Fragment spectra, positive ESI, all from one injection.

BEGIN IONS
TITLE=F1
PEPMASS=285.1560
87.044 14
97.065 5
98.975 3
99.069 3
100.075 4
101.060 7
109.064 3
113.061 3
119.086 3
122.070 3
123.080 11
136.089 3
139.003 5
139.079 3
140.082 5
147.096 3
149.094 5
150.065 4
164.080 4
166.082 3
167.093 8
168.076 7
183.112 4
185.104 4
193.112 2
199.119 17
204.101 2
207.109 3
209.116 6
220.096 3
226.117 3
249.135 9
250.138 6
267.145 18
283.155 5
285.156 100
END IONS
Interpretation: Mass differences fit H2O to 267.145, 2 H2O to 249.135, C6H6 to 207.109. Small ions: 122.070 C6H8N3+, 119.086 C9H11+, 101.060 C5H9O2+, 97.065 C6H9O+, 87.044 C4H7O2+. Ranked ion formulas (unconfirmed): C15H22N2NaO2+, score 0.09. Elutes at 1.5 min.

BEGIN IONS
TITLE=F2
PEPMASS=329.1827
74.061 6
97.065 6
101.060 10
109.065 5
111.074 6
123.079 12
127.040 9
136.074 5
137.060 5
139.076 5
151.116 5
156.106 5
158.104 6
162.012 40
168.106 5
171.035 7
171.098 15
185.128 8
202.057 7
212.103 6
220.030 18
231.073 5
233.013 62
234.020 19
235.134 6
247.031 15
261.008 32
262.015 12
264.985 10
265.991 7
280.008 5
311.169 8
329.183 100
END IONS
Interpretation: Small ions: 109.065 C7H9O+, 97.065 C6H9O+, 74.061 C3H8NO+. Elutes at 2.1 min.

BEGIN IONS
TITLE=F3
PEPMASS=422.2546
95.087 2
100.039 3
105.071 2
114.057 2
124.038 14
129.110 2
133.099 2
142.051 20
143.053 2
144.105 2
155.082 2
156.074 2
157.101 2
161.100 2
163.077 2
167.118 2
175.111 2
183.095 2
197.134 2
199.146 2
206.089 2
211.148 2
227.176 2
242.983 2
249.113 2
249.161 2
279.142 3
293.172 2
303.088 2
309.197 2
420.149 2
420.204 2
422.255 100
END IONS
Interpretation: Small ions: 167.118 C9H15N2O+, 157.101 C12H13+, 100.039 C4H6NO2+. Elutes at 3.1 min.

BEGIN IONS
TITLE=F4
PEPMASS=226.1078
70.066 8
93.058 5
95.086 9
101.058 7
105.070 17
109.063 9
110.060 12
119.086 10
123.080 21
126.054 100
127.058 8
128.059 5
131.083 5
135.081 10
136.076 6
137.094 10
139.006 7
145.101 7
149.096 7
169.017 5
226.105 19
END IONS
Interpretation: Small ions: 149.096 C10H13O+, 136.076 C8H10NO+, 135.081 C9H11O+, 110.060 C6H8NO+, 105.070 C8H9+, 70.066 C4H8N+. Ranked ion formulas (unconfirmed): C11H16NO4+, score 0.10. Elutes at 0.9 min.

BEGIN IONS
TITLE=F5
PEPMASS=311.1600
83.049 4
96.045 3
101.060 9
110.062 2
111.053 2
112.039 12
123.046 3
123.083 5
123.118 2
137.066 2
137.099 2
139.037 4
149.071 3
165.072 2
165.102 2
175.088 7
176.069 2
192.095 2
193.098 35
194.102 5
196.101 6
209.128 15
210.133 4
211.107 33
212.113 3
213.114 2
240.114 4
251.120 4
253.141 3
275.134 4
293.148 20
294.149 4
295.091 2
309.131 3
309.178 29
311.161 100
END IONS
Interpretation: Ion formula probably C15H23N2O5+. (p = 0.59). Elutes at 3.2 min.
Peak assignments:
  83.049 C5H7O+
  96.045 C5H6NO+
  101.060 C5H9O2+
  112.039 C5H6NO2+
  149.071 C8H9N2O+
  165.102 C9H13N2O+
  176.069 C10H10NO2+
  193.098 C10H13N2O2+
  209.128 C11H17N2O2+
  211.107 C10H15N2O3+
  293.148 C15H21N2O4+ (loss of H2O)
  311.161 precursor

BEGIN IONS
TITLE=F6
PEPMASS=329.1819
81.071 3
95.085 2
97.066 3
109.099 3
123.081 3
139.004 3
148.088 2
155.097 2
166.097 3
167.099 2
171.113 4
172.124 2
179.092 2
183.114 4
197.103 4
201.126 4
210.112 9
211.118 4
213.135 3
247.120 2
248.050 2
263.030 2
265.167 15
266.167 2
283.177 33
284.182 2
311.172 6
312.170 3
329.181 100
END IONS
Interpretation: Mass differences fit H2O to 311.172, CH2O2 to 283.177, CH2O2 + H2O to 265.167. Small ions: 166.097 C8H12N3O+, 95.085 C7H11+. Ranked ion formulas (unconfirmed): C17H26N2NaO3+, score 0.12. Elutes at 1.8 min.

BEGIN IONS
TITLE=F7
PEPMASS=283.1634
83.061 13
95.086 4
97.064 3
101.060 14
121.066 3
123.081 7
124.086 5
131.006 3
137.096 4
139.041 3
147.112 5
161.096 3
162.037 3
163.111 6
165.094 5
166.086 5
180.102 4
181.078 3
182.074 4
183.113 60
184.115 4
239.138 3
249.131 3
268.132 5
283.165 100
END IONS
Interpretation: Small ions: 137.096 C9H13O+, 101.060 C5H9O2+, 83.061 C4H7N2+. Elutes at 1.1 min.

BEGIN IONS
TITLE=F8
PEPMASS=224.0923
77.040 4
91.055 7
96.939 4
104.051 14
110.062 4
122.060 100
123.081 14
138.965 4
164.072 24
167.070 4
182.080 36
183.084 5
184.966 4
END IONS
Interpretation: Mass differences fit C2H4O2 to 164.072. Small ions: 91.055 C7H7+. Elutes at 3.0 min.

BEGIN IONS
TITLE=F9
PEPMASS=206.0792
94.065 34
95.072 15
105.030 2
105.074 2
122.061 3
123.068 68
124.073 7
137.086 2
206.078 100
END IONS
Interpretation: Small ions: 94.065 C6H8N+. Ranked ion formulas (unconfirmed): C11H12NO3+, score 0.39. Elutes at 3.0 min.

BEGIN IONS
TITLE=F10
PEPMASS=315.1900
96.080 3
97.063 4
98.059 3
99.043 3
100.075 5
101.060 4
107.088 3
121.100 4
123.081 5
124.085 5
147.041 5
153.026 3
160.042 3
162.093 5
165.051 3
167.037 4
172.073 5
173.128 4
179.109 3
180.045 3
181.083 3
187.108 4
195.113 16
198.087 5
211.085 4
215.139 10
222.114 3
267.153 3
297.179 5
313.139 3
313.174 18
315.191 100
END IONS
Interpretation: Mass differences fit H2O to 297.179. Ranked ion formulas (unconfirmed): C15H27N2O5+, score 0.86. The first would be C15H26N2O5 as [M+H]+. Assuming C15H27N2O5+: peaks explained: 297.179 C15H25N2O4+, 215.139 C10H19N2O3+, 195.113 C10H15N2O2+, 173.128 C8H17N2O2+, 165.051 C4H9N2O5+, 121.100 C9H13+, 101.060 C5H9O2+, 100.075 C5H10NO+, 99.043 C5H7O2+, 98.059 C5H8NO+, 96.080 C6H10N+. Elutes at 0.9 min.

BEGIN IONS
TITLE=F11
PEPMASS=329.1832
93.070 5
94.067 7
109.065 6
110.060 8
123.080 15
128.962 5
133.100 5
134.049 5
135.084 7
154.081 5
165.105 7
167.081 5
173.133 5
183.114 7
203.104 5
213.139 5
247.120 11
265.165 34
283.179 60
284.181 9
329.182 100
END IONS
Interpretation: Mass differences fit CH2O2 to 283.179. Ranked ion formulas (unconfirmed): C19H25N2O3+, score 0.77. The first would be C19H24N2O3 as [M+H]+. Assuming C19H25N2O3+: assigned ions: 283.179 C18H23N2O+, 213.139 C14H17N2+, 167.081 C8H11N2O2+, 110.060 C6H8NO+, 109.065 C7H9O+, 93.070 C7H9+. Elutes at 1.7 min.

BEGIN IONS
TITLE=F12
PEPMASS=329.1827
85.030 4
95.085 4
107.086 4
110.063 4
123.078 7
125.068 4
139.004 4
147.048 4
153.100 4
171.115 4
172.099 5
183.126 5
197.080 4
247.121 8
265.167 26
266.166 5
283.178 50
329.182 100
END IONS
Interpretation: Mass differences fit CH2O2 to 283.178, CH2O2 + H2O to 265.167, C6H10O4 to 183.126. Small ions: 107.086 C8H11+, 95.085 C7H11+. Elutes at 1.7 min.

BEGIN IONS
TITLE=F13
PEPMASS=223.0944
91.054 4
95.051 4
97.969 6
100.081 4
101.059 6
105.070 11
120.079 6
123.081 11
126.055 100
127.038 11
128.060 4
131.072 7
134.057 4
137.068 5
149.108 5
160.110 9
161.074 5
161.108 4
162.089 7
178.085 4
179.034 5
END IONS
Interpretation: Small ions: 105.070 C8H9+. Elutes at 0.9 min.

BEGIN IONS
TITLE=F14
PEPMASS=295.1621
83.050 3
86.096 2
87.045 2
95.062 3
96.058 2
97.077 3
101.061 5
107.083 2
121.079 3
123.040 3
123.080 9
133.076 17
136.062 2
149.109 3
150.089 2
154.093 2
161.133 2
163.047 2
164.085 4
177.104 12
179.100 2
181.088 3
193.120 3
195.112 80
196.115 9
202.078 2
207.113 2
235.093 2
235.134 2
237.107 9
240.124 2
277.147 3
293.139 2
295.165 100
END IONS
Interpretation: Unassigned. Elutes at 2.7 min.

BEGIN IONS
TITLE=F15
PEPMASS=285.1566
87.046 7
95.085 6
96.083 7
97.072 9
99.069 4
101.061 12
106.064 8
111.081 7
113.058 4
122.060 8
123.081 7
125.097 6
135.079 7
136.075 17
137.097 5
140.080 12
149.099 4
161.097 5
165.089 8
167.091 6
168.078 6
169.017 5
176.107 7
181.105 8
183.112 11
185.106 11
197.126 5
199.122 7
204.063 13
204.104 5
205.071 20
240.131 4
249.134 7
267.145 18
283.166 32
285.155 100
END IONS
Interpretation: Mass differences fit H2O to 267.145. Small ions: 122.060 C7H8NO+, 95.085 C7H11+. Elutes at 1.4 min.

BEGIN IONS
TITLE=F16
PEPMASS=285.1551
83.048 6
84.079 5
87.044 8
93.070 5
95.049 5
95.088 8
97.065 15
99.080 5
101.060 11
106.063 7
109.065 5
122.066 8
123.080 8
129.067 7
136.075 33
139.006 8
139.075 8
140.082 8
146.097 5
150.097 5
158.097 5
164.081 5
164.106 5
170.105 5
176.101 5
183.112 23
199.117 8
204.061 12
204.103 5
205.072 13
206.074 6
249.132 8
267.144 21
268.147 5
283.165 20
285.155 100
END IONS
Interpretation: Mass differences fit H2O to 267.144. Small ions: 136.075 C8H10NO+. Possible markers: 136.075 (tyrosine immonium). Ranked ion formulas (unconfirmed): C12H21N4O4+, score 0.21. Elutes at 1.4 min.

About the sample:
Species named by the depositors: Homo sapiens
Instrument: maXis
Preparation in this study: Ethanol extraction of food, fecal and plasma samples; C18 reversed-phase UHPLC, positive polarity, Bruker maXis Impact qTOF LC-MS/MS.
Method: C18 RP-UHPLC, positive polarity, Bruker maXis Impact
Extract: ethanol
Title: CIAO C18-LC-MS/MS Positive Polarity
Repository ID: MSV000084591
